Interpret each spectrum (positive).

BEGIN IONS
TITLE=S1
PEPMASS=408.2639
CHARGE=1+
67.9509 3
161.0708 44 C9H9N2O+
181.8198 4
328.3403 4
376.2370 58 C24H30N3O+ (CH4O lost)
391.2378 5 C25H31N2O2+ (NH3 lost)
393.2380 7
408.2640 100 C25H34N3O2+ precursor
END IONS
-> C25H34N3O2+; most likely C25H33N3O2 as [M+H]+. No structure assigned. A better scan would help confirm this. RT = 4163 s.
Possible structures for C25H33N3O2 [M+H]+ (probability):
0.27 Premarineosin A, COC1=CC(c2ccc[nH]2)=NC12OC(C)CC1CCCCCCCc3ccc([nH]3)C12
0.05 COC1=CC(c2ccc[nH]2)=NC1=Cc1ccc(CCCCCCCCCC(C)=O)[nH]1
0.68 other

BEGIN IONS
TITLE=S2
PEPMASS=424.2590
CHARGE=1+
98.9667 13
131.9700 14
141.1388 15 C8H17N2+
154.9167 17
162.0785 100
177.0652 47 C9H9N2O2+
189.0644 17 C10H9N2O2+
205.0600 52 C10H9N2O3+
212.2536 17
259.1680 28 C17H23O2+
268.1055 18 C15H14N3O2+
308.1404 16 C18H18N3O2+
350.1866 84 C21H24N3O2+ (C4H10O lost)
364.2013 24 C22H26N3O2+ (C3H8O lost)
391.2609 29
392.2319 95 C24H30N3O2+ (CH4O lost)
396.2670 21 C24H34N3O2+ (CO lost)
404.1146 16
406.2463 58 C25H32N3O2+ (H2O lost)
407.2574 99
END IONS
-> Ion formula probably C25H34N3O3+. A better scan would help confirm this. RT = 4163 s

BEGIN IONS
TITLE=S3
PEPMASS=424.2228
86.0711 3 C3H8N3+
135.0542 2 C7H7N2O+
162.0782 11
177.0644 5 C9H9N2O2+
189.0648 3 C10H9N2O2+
205.0588 4 C10H9N2O3+
217.1315 3 C13H17N2O+
259.1685 5 C17H23O2+
334.1964 3
350.1843 10 C21H24N3O2+ (C3H6O2 lost)
353.2204 3 C22H29N2O2+ (C2HNO2 lost)
392.2336 11
396.2646 4
406.2455 5
407.2564 12
424.2200 100 C24H30N3O4+ precursor
END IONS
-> Ion formula probably C24H30N3O4+. A better scan would help confirm this. RT = 4163 s.
Possible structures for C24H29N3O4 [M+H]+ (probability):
0.12 Idanpramine, COc1ccc(C2(c3ccc(OC)cc3)NC(=O)N(CCN3CCCCC3)C2=O)cc1
0.88 other

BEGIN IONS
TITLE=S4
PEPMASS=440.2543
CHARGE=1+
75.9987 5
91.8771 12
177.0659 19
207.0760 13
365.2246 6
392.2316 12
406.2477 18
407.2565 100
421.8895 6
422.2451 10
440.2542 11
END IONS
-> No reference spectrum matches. Candidate ion formulas, none certain: C25H34N3O4+, score 0.74; C23H39NO5P+, score 0.24. Top candidate: [M+H]+ of C25H33N3O4. Assuming C25H34N3O4+: assigned ions: 422.2451 C25H32N3O3+, 392.2316 C24H30N3O2+, 365.2246 C23H29N2O2+, 207.0760 C10H11N2O3+, 177.0659 C9H9N2O2+. Losses from the precursor: H2O to 422.2451. RT = 4163 s

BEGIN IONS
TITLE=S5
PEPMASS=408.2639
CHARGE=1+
54.9229 3
161.0705 39 C9H9N2O+
201.1879 5
337.2274 7 C22H29N2O+ (C3H5NO lost)
376.2372 56 C24H30N3O+ (CH4O lost)
393.2392 11
408.2640 100 C25H34N3O2+ precursor
END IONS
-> C25H34N3O2+; most likely C25H33N3O2 as [M+H]+. No structure assigned. RT = 4164 s.
Possible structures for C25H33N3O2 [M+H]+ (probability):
0.20 Premarineosin A, COC1=CC(c2ccc[nH]2)=NC12OC(C)CC1CCCCCCCc3ccc([nH]3)C12
0.06 COC1=CC(c2ccc[nH]2)=NC1=Cc1ccc(CCCCCCCCCC(C)=O)[nH]1
0.03 CCCCC1CCCCC(O)Cc2cc1c(C=C1N=C(c3ccc[nH]3)C=C1OC)[nH]2 (in silico)
0.71 other

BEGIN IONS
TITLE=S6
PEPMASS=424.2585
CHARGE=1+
77.0411 11
82.9222 10
91.8850 11
162.0783 82
177.0637 34
205.0587 41 C10H9N2O3+
217.1322 23 C13H17N2O+
259.1685 18 C17H23O2+
263.9845 12
268.3179 12
323.1595 18
350.1859 78 C21H24N3O2+ (C4H10O lost)
350.9724 12
353.2190 22 C22H29N2O2+ (C3H5NO lost)
364.1980 18
391.2586 29
392.2322 100 C24H30N3O2+ (CH4O lost)
406.2454 30 C25H32N3O2+ (H2O lost)
407.2559 70
END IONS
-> Ion formula probably C25H34N3O3+. A better scan would help confirm this. RT = 4164 s

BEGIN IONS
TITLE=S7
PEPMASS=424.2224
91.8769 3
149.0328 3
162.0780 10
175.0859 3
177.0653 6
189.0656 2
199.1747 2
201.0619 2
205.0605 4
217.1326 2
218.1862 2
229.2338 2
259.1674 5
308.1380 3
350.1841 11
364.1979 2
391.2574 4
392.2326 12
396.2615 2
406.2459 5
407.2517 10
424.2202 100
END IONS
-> Ion formula probably C24H30N3O4+. A better scan would help confirm this. RT = 4164 s

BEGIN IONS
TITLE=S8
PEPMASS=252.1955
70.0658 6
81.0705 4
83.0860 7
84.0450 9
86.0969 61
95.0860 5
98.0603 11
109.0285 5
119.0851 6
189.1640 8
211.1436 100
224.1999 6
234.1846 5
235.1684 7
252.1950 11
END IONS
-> The ion is C15H26NO2+. Much of the strong signal is not assigned to this ion. RT = 4165 s

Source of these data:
Organism or sample type: Streptomyces coelicolor
Acquired on: Diones UltiMate 3000
Preparation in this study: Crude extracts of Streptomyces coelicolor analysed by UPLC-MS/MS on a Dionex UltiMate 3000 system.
Data set: Streptomyces data August 2019
Accession: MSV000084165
